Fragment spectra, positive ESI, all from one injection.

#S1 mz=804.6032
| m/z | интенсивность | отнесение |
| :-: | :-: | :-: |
| 87.0445 | 133 | C4H7O2+ |
| 89.0602 | 1000 | C4H9O2+ |
| 90.0634 | 42 |  |
| 117.0912 | 26 |  |
| 131.0703 | 47 | C6H11O3+ |
| 133.0859 | 669 |  |
| 134.0892 | 41 |  |
| 175.0961 | 28 |  |
| 177.1119 | 205 | C8H17O4+ |
| 221.1379 | 42 | C10H21O5+ |
| 591.3580 | 67 | C26H55O14+ |
Annotation?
Tentative composition C40H86NO14+. Estimated probability 0.50. Retention 341 s.
Structure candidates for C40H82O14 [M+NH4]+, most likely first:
- CCCCCCCCCCCCCCOCCOCCOCCOCCOCCOCCOCCOCCOCCOCCOCCOCCOCCO 0.42
- other 0.58

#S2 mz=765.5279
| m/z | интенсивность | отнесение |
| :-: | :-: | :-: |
| 85.1017 | 101 | C6H13+ |
| 87.0446 | 265 | C4H7O2+ |
| 89.0602 | 842 | C4H9O2+ |
| 95.0859 | 75 | C7H11+ |
| 101.0600 | 76 | C5H9O2+ |
| 115.0756 | 78 | C6H11O2+ |
| 117.0912 | 164 | C6H13O2+ |
| 121.0649 | 83 | C8H9O+ |
| 131.0704 | 80 | C6H11O3+ |
| 133.0859 | 521 |  |
| 135.0806 | 79 | C9H11O+ |
| 177.1122 | 155 | C8H17O4+ |
| 262.1654 | 81 |  |
| 765.5331 | 1000 | C38H78NaO13+ precursor |
Which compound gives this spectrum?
C38H78NaO13+; most likely C38H78O13 as [M+Na]+. No structure assigned. Another ion of the same compound would help confirm this. Estimated probability 0.80. Retention 345 s.

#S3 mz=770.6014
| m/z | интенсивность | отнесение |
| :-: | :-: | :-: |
| 81.0705 | 93 | C6H9+ |
| 83.0861 | 145 | C6H11+ |
| 85.1018 | 57 | C6H13+ |
| 87.0445 | 186 | C4H7O2+ |
| 89.0602 | 1000 | C4H9O2+ |
| 95.0860 | 94 | C7H11+ |
| 97.1016 | 182 | C7H13+ |
| 109.1027 | 59 |  |
| 111.1171 | 106 | C8H15+ |
| 115.0770 | 55 |  |
| 117.0912 | 176 | C6H13O2+ |
| 131.0703 | 49 | C6H11O3+ |
| 133.0860 | 643 |  |
| 177.1120 | 207 | C8H17O4+ |
Identity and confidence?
C40H84NO12+; most likely C40H80O12 as [M+NH4]+. No structure assigned. A better scan would help confirm this. Estimated probability 0.90. Retention 361 s.
Structure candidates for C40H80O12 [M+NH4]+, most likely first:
- CCCCCCCCC=CCCCCCCCCOCCOCCOCCOCCOCCOCCOCCOCCOCCOCCOCCO (in silico) 0.18
- other 0.82

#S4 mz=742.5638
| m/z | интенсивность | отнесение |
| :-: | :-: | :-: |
| 85.1017 | 245 | C6H13+ |
| 87.0445 | 354 | C4H7O2+ |
| 89.0602 | 760 | C4H9O2+ |
| 97.1015 | 111 | C7H13+ |
| 101.0600 | 94 | C5H9O2+ |
| 103.0393 | 1000 | C4H7O3+ |
| 103.0757 | 146 | C5H11O2+ |
| 115.0755 | 164 | C6H11O2+ |
| 117.0912 | 427 | C6H13O2+ |
| 131.0701 | 88 | C6H11O3+ |
| 133.0859 | 395 |  |
| 147.0650 | 91 | C6H11O4+ |
| 175.1330 | 113 | C9H19O3+ |
| 177.1120 | 122 | C8H17O4+ |
Identity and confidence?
Tentatively CCCCCCCCCCCCCCCCCCOCCOCCOCCOCCOCCOCCOCCOCCOCCOCC(=O)O or a related isomer (C38H76O12, [M+NH4]+). Estimated probability 0.55. Retention 372 s.
Structure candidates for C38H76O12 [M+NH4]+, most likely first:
- CCCCCCCCCCCCCCCCCCOCCOCCOCCOCCOCCOCCOCCOCCOCCOCC(=O)O 0.55
- other 0.45

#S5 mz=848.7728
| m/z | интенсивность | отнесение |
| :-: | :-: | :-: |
| 81.0705 | 457 | C6H9+ |
| 87.0445 | 360 | C4H7O2+ |
| 89.0602 | 591 |  |
| 95.0861 | 402 | C7H11+ |
| 99.0810 | 271 | C6H11O+ |
| 101.0601 | 251 | C5H9O2+ |
| 115.0759 | 423 | C6H11O2+ |
| 117.0912 | 1000 | C6H13O2+ |
| 133.0859 | 294 |  |
| 175.1351 | 361 | C12H17N+• |
| 313.2726 | 286 | C19H37O3+ |
| 551.5024 | 818 | C35H67O4+ |
| 552.5045 | 379 |  |
| 575.5059 | 311 | C37H67O4+ |
Identity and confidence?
Tentative composition C53H102NO6+. Likely class: Glycerolipids. Estimated probability 0.78. Retention 417 s.

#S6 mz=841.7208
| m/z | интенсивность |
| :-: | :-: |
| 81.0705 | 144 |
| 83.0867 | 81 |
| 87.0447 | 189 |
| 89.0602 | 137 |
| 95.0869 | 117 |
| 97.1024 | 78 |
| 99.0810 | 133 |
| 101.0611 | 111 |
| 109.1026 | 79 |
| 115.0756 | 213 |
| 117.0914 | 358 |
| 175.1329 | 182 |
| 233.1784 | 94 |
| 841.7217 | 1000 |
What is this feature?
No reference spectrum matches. Formula: undetermined. Small ions: 117.0914 C6H13O2+, 115.0756 C6H11O2+, 99.0810 C6H11O+, 89.0602 C4H9O2+, 87.0447 C4H7O2+, 81.0705 C6H9+. Retention 436 s.

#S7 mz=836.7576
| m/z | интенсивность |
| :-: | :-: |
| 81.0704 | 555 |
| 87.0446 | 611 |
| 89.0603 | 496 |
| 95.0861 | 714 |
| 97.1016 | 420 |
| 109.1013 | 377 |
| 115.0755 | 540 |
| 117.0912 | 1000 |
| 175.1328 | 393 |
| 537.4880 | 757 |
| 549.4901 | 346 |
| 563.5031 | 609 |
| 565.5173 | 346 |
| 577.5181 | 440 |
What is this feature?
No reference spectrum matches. Formula: undetermined. Small ions: 117.0912 C6H13O2+, 115.0755 C6H11O2+, 109.1013 C8H13+, 97.1016 C7H13+, 95.0861 C7H11+, 89.0603 C4H9O2+, 87.0446 C4H7O2+, 81.0704 C6H9+. Retention 448 s.

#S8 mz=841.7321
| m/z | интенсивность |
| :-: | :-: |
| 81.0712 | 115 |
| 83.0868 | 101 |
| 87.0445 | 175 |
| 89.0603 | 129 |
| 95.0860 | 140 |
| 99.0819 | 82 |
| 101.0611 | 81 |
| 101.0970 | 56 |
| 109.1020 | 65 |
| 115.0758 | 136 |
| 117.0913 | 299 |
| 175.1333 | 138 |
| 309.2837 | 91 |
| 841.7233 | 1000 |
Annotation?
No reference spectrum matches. Formula: undetermined. Small ions: 117.0913 C6H13O2+, 115.0758 C6H11O2+, 109.1020 C8H13+, 101.0970 C6H13O+, 95.0860 C7H11+, 89.0603 C4H9O2+, 87.0445 C4H7O2+. Retention 448 s.

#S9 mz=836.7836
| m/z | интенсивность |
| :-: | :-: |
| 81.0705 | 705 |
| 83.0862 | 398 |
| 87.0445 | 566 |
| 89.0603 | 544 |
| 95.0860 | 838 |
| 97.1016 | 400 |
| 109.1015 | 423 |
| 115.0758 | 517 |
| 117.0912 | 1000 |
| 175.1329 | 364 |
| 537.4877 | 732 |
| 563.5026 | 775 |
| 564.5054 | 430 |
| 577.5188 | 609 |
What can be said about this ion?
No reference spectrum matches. Formula: undetermined. Small ions: 117.0912 C6H13O2+, 115.0758 C6H11O2+, 109.1015 C8H13+, 97.1016 C7H13+, 95.0860 C7H11+, 89.0603 C4H9O2+, 87.0445 C4H7O2+, 83.0862 C6H11+, 81.0705 C6H9+. Retention 449 s.

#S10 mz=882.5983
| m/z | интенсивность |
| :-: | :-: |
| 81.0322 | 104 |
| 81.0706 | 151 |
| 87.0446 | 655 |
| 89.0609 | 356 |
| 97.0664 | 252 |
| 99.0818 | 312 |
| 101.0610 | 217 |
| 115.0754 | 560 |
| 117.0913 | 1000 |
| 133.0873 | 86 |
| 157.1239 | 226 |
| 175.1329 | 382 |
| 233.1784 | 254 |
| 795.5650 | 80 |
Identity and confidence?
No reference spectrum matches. Formula: undetermined. Small ions: 117.0913 C6H13O2+, 87.0446 C4H7O2+, 81.0706 C6H9+. Retention 450 s.

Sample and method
Source given for the study: environmental samples
Mass spectrometer: Q Exactive
Study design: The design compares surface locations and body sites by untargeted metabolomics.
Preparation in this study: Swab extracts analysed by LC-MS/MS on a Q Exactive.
Material: car surface swab
Area: driver
Data set: MS Human habitat Group 3
Keywords: Human Habitats, Environmental Chemistry, GNPS, MS 2016
